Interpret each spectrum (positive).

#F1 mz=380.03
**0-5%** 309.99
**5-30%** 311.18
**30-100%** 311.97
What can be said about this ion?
Likely inorganic or metal-containing ion. A better scan would help confirm this. Retention 558 s. Collision energy 35.

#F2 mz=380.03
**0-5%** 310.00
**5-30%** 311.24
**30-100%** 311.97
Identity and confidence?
Likely inorganic or metal-containing ion. A better scan would help confirm this. Retention 562 s. Collision energy 35.

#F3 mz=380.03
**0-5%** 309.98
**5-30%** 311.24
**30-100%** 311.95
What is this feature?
Likely inorganic or metal-containing ion. A better scan would help confirm this. Retention 538 s. Collision energy 35.

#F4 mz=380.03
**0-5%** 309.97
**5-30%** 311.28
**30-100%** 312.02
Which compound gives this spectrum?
Likely inorganic or metal-containing ion. A better scan would help confirm this. Retention 556 s. Collision energy 35.

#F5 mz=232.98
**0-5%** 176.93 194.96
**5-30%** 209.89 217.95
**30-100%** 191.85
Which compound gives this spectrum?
Likely inorganic or metal-containing ion. Retention 564 s. Collision energy 35.

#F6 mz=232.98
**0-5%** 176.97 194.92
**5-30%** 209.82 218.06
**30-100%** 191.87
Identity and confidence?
Likely inorganic or metal-containing ion. A better scan would help confirm this. Retention 558 s. Collision energy 35.

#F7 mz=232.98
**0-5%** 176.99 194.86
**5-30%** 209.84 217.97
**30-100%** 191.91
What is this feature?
Likely inorganic or metal-containing ion. Retention 565 s. Collision energy 35.

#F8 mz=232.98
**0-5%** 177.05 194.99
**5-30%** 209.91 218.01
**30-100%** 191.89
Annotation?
Likely inorganic or metal-containing ion. Retention 562 s. Collision energy 35.

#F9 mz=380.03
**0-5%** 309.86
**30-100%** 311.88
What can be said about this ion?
Likely inorganic or metal-containing ion. A better scan would help confirm this. Retention 554 s. Collision energy 35.

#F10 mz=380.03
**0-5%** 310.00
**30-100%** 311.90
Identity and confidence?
Likely inorganic or metal-containing ion. A better scan would help confirm this. Retention 549 s. Collision energy 35.

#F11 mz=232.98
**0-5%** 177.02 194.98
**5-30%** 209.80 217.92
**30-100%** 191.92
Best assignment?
Likely inorganic or metal-containing ion. Retention 547 s. Collision energy 35.

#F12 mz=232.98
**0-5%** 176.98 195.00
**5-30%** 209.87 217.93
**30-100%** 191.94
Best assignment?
Likely inorganic or metal-containing ion. Retention 551 s. Collision energy 35.

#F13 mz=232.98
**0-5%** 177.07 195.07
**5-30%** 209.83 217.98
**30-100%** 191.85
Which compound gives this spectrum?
Likely inorganic or metal-containing ion. Retention 542 s. Collision energy 35.

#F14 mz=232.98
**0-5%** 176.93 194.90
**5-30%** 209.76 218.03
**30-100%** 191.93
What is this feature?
Likely inorganic or metal-containing ion. Retention 544 s. Collision energy 35.

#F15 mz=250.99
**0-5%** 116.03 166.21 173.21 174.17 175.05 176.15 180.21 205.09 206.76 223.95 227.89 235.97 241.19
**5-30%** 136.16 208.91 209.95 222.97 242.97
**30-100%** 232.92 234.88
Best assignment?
Likely inorganic or metal-containing ion. Retention 552 s. Collision energy 35.

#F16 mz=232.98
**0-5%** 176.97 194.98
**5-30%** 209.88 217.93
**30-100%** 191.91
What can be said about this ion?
Likely inorganic or metal-containing ion. A better scan would help confirm this. Retention 549 s. Collision energy 35.

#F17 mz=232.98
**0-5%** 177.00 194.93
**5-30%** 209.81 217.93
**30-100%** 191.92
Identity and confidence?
Likely inorganic or metal-containing ion. Retention 557 s. Collision energy 35.

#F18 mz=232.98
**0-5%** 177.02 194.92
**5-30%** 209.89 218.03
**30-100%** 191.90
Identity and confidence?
Likely inorganic or metal-containing ion. Retention 545 s. Collision energy 35.

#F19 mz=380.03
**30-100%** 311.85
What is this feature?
Likely inorganic or metal-containing ion. A better scan would help confirm this. Retention 560 s. Collision energy 35.

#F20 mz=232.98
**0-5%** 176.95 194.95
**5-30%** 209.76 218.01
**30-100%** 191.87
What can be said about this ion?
Likely inorganic or metal-containing ion. Retention 567 s. Collision energy 35.

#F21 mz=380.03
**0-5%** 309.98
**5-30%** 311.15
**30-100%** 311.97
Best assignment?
Likely inorganic or metal-containing ion. A better scan would help confirm this. Retention 540 s. Collision energy 35.

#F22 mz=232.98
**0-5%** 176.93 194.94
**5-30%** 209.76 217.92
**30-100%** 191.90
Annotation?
Likely inorganic or metal-containing ion. Retention 555 s. Collision energy 35.

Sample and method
Acquired on: LTQ-FT (Thermo Fisher Scientific)
Sample: blank or medium control
Project: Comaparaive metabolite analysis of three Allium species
